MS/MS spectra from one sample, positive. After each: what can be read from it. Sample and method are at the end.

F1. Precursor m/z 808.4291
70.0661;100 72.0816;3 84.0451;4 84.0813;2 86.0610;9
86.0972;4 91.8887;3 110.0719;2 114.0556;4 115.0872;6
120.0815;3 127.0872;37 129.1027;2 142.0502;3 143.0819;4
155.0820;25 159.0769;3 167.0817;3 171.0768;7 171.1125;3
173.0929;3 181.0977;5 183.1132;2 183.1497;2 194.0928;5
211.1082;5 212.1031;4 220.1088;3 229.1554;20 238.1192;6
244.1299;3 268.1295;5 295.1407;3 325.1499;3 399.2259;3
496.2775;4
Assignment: Low-mass fragments fit 171.0768 C7H11N2O3+, 155.0820 C7H11N2O2+, 127.0872 C6H11N2O+, 115.0872 C5H11N2O+, 86.0610 C4H8NO+. Retention 3.9 min.

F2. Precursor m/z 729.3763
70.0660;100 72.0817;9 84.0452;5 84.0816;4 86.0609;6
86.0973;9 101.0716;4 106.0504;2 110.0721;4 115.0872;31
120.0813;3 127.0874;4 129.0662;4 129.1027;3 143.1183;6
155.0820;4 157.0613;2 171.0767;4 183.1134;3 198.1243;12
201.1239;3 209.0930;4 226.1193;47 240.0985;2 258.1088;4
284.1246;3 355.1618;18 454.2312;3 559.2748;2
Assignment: Low-mass fragments fit 143.1183 C7H15N2O+, 115.0872 C5H11N2O+, 86.0973 C5H12N+, 86.0609 C4H8NO+, 84.0452 C4H6NO+, 72.0817 C4H10N+, 70.0660 C4H8N+. Retention 3.6 min.

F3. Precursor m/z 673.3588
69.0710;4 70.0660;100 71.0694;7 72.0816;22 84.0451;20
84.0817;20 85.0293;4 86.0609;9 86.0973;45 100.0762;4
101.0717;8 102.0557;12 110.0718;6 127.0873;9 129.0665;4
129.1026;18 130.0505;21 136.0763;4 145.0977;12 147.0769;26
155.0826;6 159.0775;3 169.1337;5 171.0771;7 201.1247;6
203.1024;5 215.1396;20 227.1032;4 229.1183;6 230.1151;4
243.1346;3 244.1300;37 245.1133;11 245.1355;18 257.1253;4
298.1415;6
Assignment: Low-mass fragments fit 171.0771 C7H11N2O3+, 155.0826 C7H11N2O2+, 147.0769 C5H11N2O3+, 145.0977 C6H13N2O2+, 130.0505 C5H8NO3+, 129.1026 C6H13N2O+, 127.0873 C6H11N2O+, 110.0718 C5H8N3+, 102.0557 C4H8NO2+, 101.0717 C4H9N2O+, 86.0973 C5H12N+, 86.0609 C4H8NO+, 84.0817 C5H10N+, 84.0451 C4H6NO+, 72.0816 C4H10N+. Retention 3.2 min.

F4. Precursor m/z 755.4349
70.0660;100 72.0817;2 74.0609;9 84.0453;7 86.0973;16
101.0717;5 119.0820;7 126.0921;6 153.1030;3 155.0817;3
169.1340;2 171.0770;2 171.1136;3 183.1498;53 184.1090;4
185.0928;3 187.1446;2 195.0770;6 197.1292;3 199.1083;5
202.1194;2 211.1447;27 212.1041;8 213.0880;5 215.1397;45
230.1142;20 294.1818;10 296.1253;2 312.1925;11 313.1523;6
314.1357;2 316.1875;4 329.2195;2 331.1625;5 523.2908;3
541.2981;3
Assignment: Low-mass fragments fit 126.0921 C7H12NO+, 119.0820 C4H11N2O2+, 101.0717 C4H9N2O+, 86.0973 C5H12N+, 84.0453 C4H6NO+, 74.0609 C3H8NO+, 70.0660 C4H8N+. Retention 3.8 min.

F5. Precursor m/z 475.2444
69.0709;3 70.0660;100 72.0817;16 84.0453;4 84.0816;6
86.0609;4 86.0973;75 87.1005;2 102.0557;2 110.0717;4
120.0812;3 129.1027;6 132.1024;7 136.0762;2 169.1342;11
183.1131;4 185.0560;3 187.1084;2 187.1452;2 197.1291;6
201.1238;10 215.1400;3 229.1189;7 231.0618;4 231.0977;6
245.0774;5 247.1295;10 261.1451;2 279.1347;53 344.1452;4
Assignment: Low-mass fragments fit 169.1342 C9H17N2O+, 132.1024 C6H14NO2+, 129.1027 C6H13N2O+, 86.0973 C5H12N+, 84.0816 C5H10N+, 72.0817 C4H10N+. Retention 3.3 min.

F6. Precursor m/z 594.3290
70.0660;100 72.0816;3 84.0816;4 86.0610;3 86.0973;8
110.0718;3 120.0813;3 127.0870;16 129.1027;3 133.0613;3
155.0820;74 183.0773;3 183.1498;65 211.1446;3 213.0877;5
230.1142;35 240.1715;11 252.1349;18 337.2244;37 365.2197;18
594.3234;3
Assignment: [M+H]+ of C27H43N7O8; a weak lead is CCC(C)C(NC(=O)C1CCCN1C(=O)CNC(=O)C1CCCN1)C(=O)N1CCCC1C(=O)NC(CC(N)=O)C(=O)O or something close to it. Retention 3.3 min.
Candidates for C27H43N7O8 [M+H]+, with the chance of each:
CCC(C)C(NC(=O)C1CCCN1C(=O)CNC(=O)C1CCCN1)C(=O)N1CCCC1C(=O)NC(CC(N)=O)C(=O)O: 60%
something else: 40%
Annotated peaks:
70.0660: C4H8N+
86.0973: C5H12N+
127.0870: C6H11N2O+
155.0820: C7H11N2O2+
183.1498: C10H19N2O+
213.0877: C9H13N2O4+
230.1142: C9H16N3O4+
240.1715: C12H22N3O2+
252.1349: C12H18N3O3+
594.3234: precursor

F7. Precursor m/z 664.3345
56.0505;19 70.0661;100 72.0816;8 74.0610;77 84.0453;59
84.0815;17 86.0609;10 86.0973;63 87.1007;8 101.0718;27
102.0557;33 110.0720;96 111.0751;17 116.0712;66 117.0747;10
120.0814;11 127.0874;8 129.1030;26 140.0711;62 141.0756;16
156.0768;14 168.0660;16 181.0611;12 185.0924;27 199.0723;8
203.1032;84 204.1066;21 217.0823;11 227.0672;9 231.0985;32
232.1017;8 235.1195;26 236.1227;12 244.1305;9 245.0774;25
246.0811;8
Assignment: Low-mass fragments fit 168.0660 C8H10NO3+, 156.0768 C6H10N3O2+, 140.0711 C7H10NO2+, 129.1030 C6H13N2O+, 127.0874 C6H11N2O+, 120.0814 C8H10N+, 116.0712 C5H10NO2+, 110.0720 C5H8N3+, 102.0557 C4H8NO2+, 101.0718 C4H9N2O+, 86.0973 C5H12N+, 86.0609 C4H8NO+, 84.0815 C5H10N+, 84.0453 C4H6NO+, 74.0610 C3H8NO+, 72.0816 C4H10N+. Retention 3.5 min.

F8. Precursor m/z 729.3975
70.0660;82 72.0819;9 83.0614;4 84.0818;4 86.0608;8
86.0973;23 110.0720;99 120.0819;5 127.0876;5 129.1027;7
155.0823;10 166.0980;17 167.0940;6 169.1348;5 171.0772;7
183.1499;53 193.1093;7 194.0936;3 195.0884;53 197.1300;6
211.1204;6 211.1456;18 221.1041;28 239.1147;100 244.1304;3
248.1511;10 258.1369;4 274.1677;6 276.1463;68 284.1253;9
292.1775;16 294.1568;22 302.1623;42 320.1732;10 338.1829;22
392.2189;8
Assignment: Low-mass fragments fit 171.0772 C7H11N2O3+, 169.1348 C9H17N2O+, 166.0980 C8H12N3O+, 155.0823 C7H11N2O2+, 129.1027 C6H13N2O+, 127.0876 C6H11N2O+, 110.0720 C5H8N3+, 86.0973 C5H12N+, 86.0608 C4H8NO+. Retention 3.5 min.

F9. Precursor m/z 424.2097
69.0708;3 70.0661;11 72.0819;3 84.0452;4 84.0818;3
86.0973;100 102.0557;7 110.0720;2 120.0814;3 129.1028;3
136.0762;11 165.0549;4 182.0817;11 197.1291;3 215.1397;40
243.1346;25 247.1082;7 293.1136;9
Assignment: [M+H]+ of C20H29N3O7; a weak lead is Ile-Glu-Tyr, CCC(C)C(N)C(=O)NC(CCC(=O)O)C(=O)NC(Cc1ccc(O)cc1)C(=O)O or something close to it. Likely class: Polypeptides. Retention 2.9 min.
Candidates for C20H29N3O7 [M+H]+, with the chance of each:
Ile-Glu-Tyr, CCC(C)C(N)C(=O)NC(CCC(=O)O)C(=O)NC(Cc1ccc(O)cc1)C(=O)O: 51%
Leu-Glu-Tyr, CC(C)CC(N)C(=O)NC(CCC(=O)O)C(=O)NC(Cc1ccc(O)cc1)C(=O)O: 5%
something else: 44%
Annotated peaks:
70.0661: C4H8N+
84.0452: C4H6NO+
86.0973: C5H12N+
102.0557: C4H8NO2+
136.0762: C8H10NO+
182.0817: C9H12NO3+
215.1397: C10H19N2O3+
243.1346: C11H19N2O4+
247.1082: C13H15N2O3+
293.1136: C14H17N2O5+

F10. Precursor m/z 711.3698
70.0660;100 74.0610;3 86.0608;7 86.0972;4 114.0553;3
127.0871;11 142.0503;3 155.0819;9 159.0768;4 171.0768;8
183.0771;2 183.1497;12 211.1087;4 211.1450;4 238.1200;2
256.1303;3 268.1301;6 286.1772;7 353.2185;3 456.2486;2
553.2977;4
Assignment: Ion C31H51N8O11+, likely [M+H]+ of C31H50N8O11; structure open. Likely class: Polypeptides. Retention 3.0 min.
Annotated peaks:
70.0660: C4H8N+
86.0608: C4H8NO+
86.0972: C5H12N+
127.0871: C6H11N2O+
155.0819: C7H11N2O2+
159.0768: C6H11N2O3+
171.0768: C7H11N2O3+
183.1497: C10H19N2O+
211.1087: C10H15N2O3+
268.1301: C12H18N3O4+
286.1772: C13H24N3O4+

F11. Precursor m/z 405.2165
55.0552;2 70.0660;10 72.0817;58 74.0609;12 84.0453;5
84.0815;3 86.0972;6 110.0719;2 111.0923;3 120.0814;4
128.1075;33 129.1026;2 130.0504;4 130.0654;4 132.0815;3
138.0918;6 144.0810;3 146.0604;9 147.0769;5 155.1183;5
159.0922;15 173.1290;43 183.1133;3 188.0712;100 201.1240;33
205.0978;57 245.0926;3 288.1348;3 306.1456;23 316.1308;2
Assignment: [M+H]+ of C20H28N4O5; probably CC(C)C(N)C(=O)NC(C(=O)NC(Cc1c[nH]c2ccccc12)C(=O)O)C(C)O or a near isomer. Likely class: Polypeptides. Retention 4.0 min.
Candidates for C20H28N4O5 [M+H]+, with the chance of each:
CC(C)C(N)C(=O)NC(C(=O)NC(Cc1c[nH]c2ccccc12)C(=O)O)C(C)O: 72%
something else: 28%
Annotated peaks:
70.0660: C4H8N+
72.0817: C4H10N+
74.0609: C3H8NO+
84.0453: C4H6NO+
86.0972: C5H12N+
128.1075: C7H14NO+
130.0504: C5H8NO3+
138.0918: C8H12NO+
146.0604: C9H8NO+
147.0769: C5H11N2O3+
155.1183: C8H15N2O+
159.0922: C10H11N2+
173.1290: C8H17N2O2+
188.0712: C11H10NO2+
201.1240: C9H17N2O3+
205.0978: C11H13N2O2+
306.1456: C15H20N3O4+ (C5H9NO lost)

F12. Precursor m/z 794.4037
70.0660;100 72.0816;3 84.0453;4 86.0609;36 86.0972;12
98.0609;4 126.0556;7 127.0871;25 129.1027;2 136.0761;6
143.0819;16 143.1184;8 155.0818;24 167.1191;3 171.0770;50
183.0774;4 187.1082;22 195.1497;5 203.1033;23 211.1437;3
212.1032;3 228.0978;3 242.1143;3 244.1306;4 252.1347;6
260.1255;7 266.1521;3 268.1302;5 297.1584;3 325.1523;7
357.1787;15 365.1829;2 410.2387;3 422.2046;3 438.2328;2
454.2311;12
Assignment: Low-mass fragments fit 171.0770 C7H11N2O3+, 155.0818 C7H11N2O2+, 143.1184 C7H15N2O+, 143.0819 C6H11N2O2+, 136.0761 C8H10NO+, 127.0871 C6H11N2O+, 126.0556 C6H8NO2+, 86.0972 C5H12N+, 86.0609 C4H8NO+, 70.0660 C4H8N+. Retention 3.7 min.

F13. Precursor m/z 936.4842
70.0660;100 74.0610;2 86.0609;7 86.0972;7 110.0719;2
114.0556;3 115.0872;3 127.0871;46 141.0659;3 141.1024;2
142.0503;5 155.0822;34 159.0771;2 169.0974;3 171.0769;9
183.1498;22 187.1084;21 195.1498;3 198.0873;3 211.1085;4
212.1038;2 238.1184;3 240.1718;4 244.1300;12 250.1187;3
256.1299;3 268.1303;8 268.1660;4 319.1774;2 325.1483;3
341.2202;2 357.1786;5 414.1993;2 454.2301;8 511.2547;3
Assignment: Low-mass fragments fit 171.0769 C7H11N2O3+, 155.0822 C7H11N2O2+, 127.0871 C6H11N2O+, 86.0972 C5H12N+, 86.0609 C4H8NO+, 70.0660 C4H8N+. Retention 3.7 min.

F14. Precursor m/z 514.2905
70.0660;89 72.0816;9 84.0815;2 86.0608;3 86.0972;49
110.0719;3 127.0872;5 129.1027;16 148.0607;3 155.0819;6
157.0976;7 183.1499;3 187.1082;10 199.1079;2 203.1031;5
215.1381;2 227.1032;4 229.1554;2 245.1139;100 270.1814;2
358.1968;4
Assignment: Tentative formulas, best first: C26H41N3NaO6+, score 0.09. Low-mass fragments fit 157.0976 C7H13N2O2+, 155.0819 C7H11N2O2+, 129.1027 C6H13N2O+, 127.0872 C6H11N2O+, 86.0972 C5H12N+, 72.0816 C4H10N+, 70.0660 C4H8N+. Retention 3.8 min.

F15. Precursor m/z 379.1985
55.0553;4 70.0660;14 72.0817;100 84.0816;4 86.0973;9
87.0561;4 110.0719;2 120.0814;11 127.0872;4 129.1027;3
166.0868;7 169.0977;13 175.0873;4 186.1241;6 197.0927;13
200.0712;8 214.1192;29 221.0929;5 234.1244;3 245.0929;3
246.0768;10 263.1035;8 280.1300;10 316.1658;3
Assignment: [M+H]+ of C18H26N4O5; probably Val-Asn-Phe, CC(C)C(N)C(=O)NC(CC(N)=O)C(=O)NC(Cc1ccccc1)C(=O)O or a near isomer. Likely class: Polypeptides. Retention 3.2 min.
Candidates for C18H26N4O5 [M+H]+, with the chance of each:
Val-Asn-Phe, CC(C)C(N)C(=O)NC(CC(N)=O)C(=O)NC(Cc1ccccc1)C(=O)O: 76%
something else: 24%
Annotated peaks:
55.0553: C4H7+
70.0660: C4H8N+
72.0817: C4H10N+
86.0973: C5H12N+
87.0561: C3H7N2O+
120.0814: C8H10N+
127.0872: C6H11N2O+
166.0868: C9H12NO2+
169.0977: C8H13N2O2+
186.1241: C8H16N3O2+
197.0927: C9H13N2O3+
200.0712: C12H10NO2+
214.1192: C9H16N3O3+
221.0929: C11H13N2O3+
246.0768: C13H12NO4+
263.1035: C13H15N2O4+
280.1300: C13H18N3O4+ (C5H9NO lost)

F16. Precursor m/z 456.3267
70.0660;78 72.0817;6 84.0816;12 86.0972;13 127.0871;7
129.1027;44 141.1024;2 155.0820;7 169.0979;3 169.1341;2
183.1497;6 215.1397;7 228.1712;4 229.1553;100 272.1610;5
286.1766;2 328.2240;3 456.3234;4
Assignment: Tentative formulas, best first: C24H46N3O3S+, score 0.23. Low-mass fragments fit 155.0820 C7H11N2O2+, 129.1027 C6H13N2O+, 127.0871 C6H11N2O+, 86.0972 C5H12N+, 84.0816 C5H10N+, 72.0817 C4H10N+, 70.0660 C4H8N+. Retention 3.6 min.

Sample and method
Species: Bifidobacterium longum
Instrument: Q Exactive
Sample: strain: ATCC 15697; method: C18 reverse phase, positive ESI, Q Exactive; extract: methanol-water 1:1; treatment: no chemical mixture (control); time: 24 h
Data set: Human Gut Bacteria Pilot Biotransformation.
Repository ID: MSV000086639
